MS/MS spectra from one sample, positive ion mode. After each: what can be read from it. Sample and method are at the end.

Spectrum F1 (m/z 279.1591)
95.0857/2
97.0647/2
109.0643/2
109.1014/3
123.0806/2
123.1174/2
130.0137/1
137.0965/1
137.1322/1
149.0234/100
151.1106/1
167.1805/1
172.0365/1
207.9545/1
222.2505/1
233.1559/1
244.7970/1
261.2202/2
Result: Tentatively Dibutyl phthalate, CCCCOC(=O)c1ccccc1C(=O)OCCCC or a related isomer (C16H22O4, [M+H]+). Retention 2341 s.
Possible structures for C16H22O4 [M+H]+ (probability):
0.51 Dibutyl phthalate, CCCCOC(=O)c1ccccc1C(=O)OCCCC
0.07 Diisobutyl phthalate, CC(C)COC(=O)c1ccccc1C(=O)OCC(C)C
0.05 MEHP, CCCCC(CC)COC(=O)c1ccccc1C(=O)O
0.37 not listed

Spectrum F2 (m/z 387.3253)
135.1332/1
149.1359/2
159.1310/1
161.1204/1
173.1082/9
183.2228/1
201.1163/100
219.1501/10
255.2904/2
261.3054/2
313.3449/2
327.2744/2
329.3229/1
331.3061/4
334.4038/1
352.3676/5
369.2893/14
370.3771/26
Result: Ion formula probably C24H44NaO2+. Another ion of the same compound would help confirm this. Some main peaks are unassigned, so the spectrum may be mixed. Retention 2294 s.

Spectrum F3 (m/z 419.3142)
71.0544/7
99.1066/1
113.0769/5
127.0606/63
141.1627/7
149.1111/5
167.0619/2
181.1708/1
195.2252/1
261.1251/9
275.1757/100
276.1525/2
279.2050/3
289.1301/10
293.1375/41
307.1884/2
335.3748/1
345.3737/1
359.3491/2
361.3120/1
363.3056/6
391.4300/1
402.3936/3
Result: Ion formula probably C26H43O4+. A better scan would help confirm this. Some main peaks are unassigned, so the spectrum may be mixed. Retention 2285 s.

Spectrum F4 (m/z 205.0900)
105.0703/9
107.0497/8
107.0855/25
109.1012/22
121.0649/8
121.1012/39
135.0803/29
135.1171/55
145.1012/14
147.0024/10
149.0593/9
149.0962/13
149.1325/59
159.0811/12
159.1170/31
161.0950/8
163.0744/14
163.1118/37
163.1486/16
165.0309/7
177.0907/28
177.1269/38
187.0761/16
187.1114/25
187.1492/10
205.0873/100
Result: Low-mass fragments fit 145.1012 C11H13+, 109.1012 C8H13+. Retention 2361 s.

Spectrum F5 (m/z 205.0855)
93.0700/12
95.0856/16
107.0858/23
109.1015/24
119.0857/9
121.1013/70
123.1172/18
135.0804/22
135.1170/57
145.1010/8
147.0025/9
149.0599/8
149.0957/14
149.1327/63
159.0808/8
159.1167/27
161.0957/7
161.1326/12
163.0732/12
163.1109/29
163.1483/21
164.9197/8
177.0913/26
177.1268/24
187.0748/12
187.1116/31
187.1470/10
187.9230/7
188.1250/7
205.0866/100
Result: Precursor loses H2O to 187.0748, CO to 177.0913, CH2O2 to 159.0808, C3H2O3 to 119.0857. The ion is C12H13O3+. Retention 2295 s.

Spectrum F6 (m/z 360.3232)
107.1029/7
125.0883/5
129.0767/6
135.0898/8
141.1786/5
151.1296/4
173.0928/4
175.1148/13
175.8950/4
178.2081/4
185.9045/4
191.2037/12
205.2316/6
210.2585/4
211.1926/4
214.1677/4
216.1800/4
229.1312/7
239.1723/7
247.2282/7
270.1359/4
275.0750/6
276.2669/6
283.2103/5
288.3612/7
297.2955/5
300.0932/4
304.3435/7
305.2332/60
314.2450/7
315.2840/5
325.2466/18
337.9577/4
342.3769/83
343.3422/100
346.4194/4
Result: Ion formula probably C22H43NNaO+. Another ion of the same compound would help confirm this. Retention 2309 s.

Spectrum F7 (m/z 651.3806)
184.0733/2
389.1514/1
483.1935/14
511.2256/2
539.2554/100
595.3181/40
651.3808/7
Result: Precursor loses C4H8 to 595.3181. Candidate ion formulas, none certain: C39H56O6P+ (score 0.22, explains 100%); C28H59O16+ (score 0.10, explains 96%). Retention 2345 s.

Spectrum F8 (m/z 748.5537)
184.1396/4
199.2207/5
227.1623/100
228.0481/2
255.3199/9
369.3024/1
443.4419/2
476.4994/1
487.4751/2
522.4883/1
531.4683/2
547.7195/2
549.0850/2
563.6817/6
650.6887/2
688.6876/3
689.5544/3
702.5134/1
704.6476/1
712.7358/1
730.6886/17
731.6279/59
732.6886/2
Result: Ion formula probably C40H79NO9P+. A better scan would help confirm this. Retention 2300 s.

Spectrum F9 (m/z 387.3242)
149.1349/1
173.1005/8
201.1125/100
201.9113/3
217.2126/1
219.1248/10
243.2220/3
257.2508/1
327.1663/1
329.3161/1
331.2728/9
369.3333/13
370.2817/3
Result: The ion is C24H44NaO2+. Another ion of the same compound would help confirm this. Retention 2358 s.

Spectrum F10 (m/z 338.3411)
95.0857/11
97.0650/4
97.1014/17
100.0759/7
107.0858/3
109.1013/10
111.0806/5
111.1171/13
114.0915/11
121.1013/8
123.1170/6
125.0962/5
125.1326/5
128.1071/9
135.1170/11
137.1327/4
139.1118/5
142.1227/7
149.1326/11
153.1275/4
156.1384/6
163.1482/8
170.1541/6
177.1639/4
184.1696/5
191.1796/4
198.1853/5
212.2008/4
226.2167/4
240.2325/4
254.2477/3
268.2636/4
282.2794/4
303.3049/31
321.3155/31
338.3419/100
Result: Precursor loses NH3 to 321.3155, H2O + NH3 to 303.3049, C4H8 to 282.2794. Main product ions: 321.3155 C22H41O+, 303.3049 C22H39+, 97.1014 C7H13+. Tentatively the lipid FA 22:1 amide (C22H43NO, [M+H]+). Retention 2365 s.

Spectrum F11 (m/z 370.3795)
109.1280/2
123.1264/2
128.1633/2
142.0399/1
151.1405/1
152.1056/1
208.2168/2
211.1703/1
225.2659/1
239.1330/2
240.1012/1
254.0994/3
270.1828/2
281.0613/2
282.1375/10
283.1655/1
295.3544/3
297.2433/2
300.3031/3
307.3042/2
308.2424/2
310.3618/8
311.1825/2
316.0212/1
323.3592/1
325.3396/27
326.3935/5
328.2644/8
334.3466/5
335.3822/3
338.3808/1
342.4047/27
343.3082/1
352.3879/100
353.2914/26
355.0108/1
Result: Ion formula probably C22H48N3O+. A better scan would help confirm this. Some main peaks are unassigned, so the spectrum may be mixed. Retention 2319 s.

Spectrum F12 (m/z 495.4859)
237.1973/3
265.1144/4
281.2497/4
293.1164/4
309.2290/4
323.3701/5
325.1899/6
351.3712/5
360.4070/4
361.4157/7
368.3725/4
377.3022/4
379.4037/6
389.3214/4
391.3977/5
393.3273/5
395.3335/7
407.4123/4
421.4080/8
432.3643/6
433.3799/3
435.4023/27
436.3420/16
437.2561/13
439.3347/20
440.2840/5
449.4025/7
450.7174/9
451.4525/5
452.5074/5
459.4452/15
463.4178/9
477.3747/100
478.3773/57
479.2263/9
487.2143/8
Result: Ion formula probably C31H63N2O2+. A better scan would help confirm this. Some main peaks are unassigned, so the spectrum may be mixed. Retention 2281 s.

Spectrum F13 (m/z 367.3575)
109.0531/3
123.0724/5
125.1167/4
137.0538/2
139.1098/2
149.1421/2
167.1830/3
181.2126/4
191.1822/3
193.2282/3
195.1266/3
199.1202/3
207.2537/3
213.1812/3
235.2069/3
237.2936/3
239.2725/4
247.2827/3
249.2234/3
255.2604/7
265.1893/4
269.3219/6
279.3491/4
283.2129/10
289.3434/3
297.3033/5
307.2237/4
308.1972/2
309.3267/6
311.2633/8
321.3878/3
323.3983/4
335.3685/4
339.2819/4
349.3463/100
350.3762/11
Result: Precursor loses H2O to 349.3463. Fragment formulas: 349.3463 C24H45O+, 269.3219 C19H41+. Likely the lipid FA 24:1 (C24H46O2, [M+H]+). Retention 2336 s.

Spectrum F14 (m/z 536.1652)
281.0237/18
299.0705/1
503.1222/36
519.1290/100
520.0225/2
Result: Reads as siloxane background ion. A better scan would help confirm this. Retention 2343 s.

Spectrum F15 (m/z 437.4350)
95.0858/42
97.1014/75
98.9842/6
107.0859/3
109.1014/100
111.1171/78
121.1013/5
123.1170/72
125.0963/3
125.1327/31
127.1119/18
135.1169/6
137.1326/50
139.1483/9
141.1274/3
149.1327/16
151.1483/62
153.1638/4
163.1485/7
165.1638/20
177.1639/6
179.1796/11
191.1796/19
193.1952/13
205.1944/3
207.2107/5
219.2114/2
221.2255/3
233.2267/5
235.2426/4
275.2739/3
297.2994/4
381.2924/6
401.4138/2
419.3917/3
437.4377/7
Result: Ion C29H57O2+, likely [M+H]+ of C29H56O2; structure open. Retention 2320 s.

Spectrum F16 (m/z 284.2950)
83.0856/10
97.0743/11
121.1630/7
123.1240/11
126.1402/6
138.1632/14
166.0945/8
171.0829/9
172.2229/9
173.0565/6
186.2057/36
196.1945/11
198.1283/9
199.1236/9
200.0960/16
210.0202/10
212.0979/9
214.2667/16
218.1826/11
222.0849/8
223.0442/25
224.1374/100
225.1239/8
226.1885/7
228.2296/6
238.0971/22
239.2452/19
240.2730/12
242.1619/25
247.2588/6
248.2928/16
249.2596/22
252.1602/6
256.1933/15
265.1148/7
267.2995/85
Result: Assigned ions: 249.2596 C18H33+, 83.0856 C6H11+. Ion formula probably C18H38NO+. Retention 2329 s.

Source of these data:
Species: Homo sapiens
Mass spectrometer: LTQ Orbitrap Velos
Treatment: icMERS-CoV infection
Material: primary lung fibroblasts
Method: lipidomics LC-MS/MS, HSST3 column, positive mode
Time: 24 h
Title: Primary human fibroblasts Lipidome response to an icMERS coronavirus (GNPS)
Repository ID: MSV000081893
